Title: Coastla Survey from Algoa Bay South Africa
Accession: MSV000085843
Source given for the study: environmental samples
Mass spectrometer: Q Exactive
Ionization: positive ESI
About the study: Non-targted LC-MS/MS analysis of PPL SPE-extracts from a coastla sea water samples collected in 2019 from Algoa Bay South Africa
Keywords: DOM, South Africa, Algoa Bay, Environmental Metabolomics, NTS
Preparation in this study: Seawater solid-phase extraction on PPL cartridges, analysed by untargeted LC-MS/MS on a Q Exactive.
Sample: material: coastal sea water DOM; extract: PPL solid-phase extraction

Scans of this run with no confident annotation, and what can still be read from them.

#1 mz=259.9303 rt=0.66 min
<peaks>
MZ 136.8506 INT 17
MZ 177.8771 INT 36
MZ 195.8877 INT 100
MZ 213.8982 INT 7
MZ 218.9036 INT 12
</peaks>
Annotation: Likely inorganic or metal-containing ion. Confidence 0.80.

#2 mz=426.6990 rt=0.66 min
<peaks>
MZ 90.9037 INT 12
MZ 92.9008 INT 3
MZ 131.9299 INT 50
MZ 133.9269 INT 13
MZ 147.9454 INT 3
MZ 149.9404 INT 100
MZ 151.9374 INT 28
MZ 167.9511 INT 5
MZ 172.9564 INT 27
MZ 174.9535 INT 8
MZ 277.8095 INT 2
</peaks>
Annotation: Likely inorganic or metal-containing ion. Confidence 0.80.

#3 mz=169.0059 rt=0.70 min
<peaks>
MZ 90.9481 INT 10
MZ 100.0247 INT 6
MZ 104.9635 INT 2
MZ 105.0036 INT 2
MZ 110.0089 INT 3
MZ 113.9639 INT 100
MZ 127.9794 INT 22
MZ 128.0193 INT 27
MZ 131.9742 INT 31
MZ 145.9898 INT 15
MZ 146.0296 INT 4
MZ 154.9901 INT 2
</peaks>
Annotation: Probably not a sample metabolite as such: iron adduct ion, FeC5H9N2O+. Confidence 0.93.

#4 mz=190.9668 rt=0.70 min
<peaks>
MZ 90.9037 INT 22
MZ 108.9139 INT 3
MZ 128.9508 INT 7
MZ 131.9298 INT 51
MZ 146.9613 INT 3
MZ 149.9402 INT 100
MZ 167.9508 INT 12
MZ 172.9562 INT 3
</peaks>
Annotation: Likely inorganic or metal-containing ion. Confidence 0.80.

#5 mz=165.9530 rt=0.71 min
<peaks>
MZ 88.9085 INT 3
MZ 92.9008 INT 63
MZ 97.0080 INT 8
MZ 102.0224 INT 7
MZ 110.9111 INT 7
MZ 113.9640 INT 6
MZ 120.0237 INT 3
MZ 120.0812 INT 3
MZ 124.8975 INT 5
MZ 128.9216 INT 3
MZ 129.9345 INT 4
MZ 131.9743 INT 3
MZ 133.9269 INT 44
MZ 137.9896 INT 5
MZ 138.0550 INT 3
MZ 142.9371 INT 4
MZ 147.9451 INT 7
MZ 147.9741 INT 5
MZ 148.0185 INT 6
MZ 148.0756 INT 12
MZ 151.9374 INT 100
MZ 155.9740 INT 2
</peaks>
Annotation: Losses from the precursor: CH4O to 133.9269. No confident formula. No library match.

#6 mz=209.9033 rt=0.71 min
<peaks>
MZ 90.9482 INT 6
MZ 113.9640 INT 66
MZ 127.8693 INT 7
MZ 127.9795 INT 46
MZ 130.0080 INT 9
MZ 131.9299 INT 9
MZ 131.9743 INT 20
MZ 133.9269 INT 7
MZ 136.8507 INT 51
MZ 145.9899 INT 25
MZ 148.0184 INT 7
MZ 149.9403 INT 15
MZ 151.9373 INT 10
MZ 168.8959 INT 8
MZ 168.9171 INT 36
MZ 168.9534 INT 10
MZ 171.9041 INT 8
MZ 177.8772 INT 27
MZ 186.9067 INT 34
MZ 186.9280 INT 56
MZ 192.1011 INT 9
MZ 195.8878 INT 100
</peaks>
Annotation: Likely inorganic or metal-containing ion. Confidence 0.65.

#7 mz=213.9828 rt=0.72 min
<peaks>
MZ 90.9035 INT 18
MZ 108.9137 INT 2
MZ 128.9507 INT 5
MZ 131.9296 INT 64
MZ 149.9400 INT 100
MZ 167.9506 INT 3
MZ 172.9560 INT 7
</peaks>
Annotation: Likely inorganic or metal-containing ion. Confidence 0.80.

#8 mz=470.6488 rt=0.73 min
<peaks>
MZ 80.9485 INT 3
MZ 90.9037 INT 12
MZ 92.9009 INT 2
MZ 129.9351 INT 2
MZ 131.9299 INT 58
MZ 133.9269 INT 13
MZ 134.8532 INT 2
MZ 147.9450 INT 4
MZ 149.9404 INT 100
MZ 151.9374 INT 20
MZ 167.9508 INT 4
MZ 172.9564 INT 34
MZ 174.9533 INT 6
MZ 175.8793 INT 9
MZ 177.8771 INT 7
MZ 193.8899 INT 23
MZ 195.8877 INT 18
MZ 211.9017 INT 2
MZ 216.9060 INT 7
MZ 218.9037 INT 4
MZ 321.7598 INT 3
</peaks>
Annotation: Likely inorganic or metal-containing ion. Confidence 0.65.

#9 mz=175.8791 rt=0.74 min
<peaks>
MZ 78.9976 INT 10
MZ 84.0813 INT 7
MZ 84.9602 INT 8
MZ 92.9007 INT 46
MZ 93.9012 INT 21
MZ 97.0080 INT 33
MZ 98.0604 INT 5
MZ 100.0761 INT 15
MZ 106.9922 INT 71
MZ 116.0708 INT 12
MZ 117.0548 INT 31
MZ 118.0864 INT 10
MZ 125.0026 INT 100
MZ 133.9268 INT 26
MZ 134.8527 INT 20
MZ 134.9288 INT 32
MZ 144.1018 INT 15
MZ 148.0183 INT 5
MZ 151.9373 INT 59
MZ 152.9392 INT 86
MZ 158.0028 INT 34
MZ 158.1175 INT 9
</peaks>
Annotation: No confident formula. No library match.

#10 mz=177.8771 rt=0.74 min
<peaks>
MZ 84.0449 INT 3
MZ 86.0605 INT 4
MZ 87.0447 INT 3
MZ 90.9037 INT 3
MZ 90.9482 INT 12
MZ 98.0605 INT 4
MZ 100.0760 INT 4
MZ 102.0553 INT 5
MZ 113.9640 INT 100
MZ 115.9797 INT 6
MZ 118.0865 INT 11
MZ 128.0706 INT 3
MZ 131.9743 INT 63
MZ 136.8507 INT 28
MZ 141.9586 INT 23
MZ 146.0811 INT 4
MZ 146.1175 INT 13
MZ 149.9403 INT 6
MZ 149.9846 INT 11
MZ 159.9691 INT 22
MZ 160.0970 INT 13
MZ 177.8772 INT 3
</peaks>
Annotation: Likely inorganic or metal-containing ion. Confidence 0.80.

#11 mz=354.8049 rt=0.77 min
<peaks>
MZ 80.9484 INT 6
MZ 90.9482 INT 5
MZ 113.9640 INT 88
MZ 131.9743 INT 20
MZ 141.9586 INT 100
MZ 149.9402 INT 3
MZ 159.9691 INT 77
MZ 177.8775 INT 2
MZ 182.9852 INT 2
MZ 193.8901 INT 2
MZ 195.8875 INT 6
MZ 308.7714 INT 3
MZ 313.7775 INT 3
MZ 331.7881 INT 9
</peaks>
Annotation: Likely inorganic or metal-containing ion. Confidence 0.80.

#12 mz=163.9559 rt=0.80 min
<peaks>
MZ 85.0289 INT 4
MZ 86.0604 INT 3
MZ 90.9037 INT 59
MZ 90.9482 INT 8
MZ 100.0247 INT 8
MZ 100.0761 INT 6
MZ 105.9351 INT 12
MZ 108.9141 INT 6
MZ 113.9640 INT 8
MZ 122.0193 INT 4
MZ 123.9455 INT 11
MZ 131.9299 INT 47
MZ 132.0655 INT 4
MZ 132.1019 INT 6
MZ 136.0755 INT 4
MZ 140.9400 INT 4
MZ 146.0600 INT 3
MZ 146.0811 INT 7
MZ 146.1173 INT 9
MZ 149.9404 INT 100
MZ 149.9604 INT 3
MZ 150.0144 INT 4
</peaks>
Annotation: Likely inorganic or metal-containing ion. A better scan would help confirm this. Confidence 0.78.

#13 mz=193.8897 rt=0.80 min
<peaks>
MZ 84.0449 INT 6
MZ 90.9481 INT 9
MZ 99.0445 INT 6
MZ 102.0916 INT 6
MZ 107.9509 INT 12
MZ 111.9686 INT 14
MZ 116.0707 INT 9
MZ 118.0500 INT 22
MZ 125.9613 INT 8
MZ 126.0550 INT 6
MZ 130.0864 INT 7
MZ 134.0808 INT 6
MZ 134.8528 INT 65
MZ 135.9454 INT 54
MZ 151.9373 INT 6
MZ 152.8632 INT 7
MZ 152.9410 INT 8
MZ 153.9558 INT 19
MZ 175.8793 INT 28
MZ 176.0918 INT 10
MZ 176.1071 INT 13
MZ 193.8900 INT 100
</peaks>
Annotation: Likely inorganic or metal-containing ion. A better scan would help confirm this. Confidence 0.78.

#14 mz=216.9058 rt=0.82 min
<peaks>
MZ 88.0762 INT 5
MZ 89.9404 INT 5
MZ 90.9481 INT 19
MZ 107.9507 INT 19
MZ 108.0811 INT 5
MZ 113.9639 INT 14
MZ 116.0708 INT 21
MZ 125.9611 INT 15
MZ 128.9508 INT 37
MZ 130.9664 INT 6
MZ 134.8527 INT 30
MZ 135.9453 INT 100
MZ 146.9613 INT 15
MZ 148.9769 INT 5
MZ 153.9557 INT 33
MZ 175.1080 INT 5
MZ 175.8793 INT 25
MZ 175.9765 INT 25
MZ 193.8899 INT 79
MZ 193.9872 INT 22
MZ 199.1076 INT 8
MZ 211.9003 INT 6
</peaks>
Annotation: Likely inorganic or metal-containing ion. Confidence 0.80.

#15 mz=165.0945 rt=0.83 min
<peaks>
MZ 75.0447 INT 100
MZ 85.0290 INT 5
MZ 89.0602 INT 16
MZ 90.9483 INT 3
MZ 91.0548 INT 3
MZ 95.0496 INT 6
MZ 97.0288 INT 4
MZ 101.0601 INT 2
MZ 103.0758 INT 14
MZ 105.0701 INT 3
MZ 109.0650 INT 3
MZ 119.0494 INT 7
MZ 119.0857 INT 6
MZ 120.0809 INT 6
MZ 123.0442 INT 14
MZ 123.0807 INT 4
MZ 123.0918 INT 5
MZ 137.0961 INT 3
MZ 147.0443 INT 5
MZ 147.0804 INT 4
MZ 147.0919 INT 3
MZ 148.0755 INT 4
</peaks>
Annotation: Small ions: 103.0758 C5H11O2+, 89.0602 C4H9O2+. No confident formula. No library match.

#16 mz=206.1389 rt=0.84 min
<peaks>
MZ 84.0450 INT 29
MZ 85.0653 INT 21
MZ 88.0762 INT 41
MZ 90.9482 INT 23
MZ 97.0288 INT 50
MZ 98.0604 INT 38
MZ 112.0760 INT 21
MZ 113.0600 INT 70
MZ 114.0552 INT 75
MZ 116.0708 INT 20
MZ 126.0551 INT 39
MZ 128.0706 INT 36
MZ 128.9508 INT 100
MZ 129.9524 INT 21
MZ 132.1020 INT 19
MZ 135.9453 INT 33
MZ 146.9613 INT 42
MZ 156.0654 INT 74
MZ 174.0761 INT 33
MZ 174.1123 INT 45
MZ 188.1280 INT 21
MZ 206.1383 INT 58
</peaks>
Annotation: Ion C9H20NO4+, likely [M+H]+ of C9H19NO4; structure open. A better scan would help confirm this. Confidence 0.72.
Fragment ions: m/z 84.0450 C4H6NO+ (C5H14O3 lost); m/z 85.0653 C5H9O+ (C4H11NO3 lost); m/z 88.0762 C4H10NO+ (C5H10O3 lost); m/z 97.0288 C5H5O2+ (C4H15NO2 lost); m/z 98.0604 C5H8NO+ (C4H12O3 lost); m/z 112.0760 C6H10NO+ (C3H10O3 lost); m/z 113.0600 C6H9O2+ (C3H11NO2 lost); m/z 116.0708 C5H10NO2+ (C4H10O2 lost); m/z 126.0551 C6H8NO2+ (C3H12O2 lost); m/z 128.0706 C6H10NO2+ (C3H10O2 lost); m/z 132.1020 C6H14NO2+ (C3H6O2 lost); m/z 174.1123 C8H16NO3+ (CH4O lost); m/z 188.1280 C9H18NO3+ (H2O lost); m/z 206.1383 C9H20NO4+ (precursor)

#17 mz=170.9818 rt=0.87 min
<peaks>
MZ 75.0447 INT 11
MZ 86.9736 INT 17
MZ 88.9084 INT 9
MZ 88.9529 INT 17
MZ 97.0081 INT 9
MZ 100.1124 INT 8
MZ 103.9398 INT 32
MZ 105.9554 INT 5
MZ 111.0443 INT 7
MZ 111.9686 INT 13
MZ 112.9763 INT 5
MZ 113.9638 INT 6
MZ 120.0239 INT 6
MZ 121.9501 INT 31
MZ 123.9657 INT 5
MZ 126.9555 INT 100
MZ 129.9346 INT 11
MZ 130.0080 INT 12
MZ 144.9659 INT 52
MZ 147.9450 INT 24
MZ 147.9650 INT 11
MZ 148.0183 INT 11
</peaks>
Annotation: Likely inorganic or metal-containing ion. Confidence 0.80.

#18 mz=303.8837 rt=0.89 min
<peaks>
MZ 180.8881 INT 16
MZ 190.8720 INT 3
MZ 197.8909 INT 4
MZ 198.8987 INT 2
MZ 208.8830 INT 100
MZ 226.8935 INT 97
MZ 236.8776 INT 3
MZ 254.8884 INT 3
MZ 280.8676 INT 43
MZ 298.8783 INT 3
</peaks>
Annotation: Likely inorganic or metal-containing ion. Confidence 0.80.

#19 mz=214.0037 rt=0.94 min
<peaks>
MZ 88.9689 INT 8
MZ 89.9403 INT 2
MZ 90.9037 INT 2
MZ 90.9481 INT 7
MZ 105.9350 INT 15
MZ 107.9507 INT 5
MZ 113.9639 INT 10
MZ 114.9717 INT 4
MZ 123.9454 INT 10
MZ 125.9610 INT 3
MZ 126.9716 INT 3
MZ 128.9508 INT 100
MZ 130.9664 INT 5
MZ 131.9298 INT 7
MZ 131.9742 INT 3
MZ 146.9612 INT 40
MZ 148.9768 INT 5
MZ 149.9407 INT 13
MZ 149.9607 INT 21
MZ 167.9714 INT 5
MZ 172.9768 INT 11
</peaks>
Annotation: Likely inorganic or metal-containing ion. Confidence 0.80.

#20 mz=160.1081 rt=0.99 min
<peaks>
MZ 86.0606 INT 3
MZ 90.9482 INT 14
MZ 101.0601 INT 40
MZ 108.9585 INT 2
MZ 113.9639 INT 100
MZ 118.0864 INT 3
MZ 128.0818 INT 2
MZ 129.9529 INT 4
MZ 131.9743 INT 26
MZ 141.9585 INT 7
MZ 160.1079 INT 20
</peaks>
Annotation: Likely inorganic or metal-containing ion. Confidence 0.80.

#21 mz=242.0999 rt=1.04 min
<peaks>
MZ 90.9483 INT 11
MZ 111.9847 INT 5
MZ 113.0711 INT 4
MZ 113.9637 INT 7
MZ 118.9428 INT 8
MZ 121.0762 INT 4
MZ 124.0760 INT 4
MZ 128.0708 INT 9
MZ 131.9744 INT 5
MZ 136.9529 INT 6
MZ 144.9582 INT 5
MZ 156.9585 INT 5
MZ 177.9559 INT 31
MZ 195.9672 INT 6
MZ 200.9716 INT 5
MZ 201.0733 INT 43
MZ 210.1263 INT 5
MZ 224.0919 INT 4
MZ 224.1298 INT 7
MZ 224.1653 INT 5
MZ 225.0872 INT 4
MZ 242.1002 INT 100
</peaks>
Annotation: Best ion formula, uncertain: C9H17NNaO5+. This ion alone may not settle the call.

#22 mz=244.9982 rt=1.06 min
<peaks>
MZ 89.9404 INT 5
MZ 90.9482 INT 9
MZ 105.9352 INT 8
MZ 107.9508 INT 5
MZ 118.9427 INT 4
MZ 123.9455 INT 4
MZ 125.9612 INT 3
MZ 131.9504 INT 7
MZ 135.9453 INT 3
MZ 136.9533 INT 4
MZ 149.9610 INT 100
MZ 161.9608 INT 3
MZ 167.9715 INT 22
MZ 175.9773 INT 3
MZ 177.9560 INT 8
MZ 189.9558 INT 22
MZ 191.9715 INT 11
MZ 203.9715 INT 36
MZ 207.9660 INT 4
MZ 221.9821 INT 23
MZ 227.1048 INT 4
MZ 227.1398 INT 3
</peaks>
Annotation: Likely inorganic or metal-containing ion. Confidence 0.80.
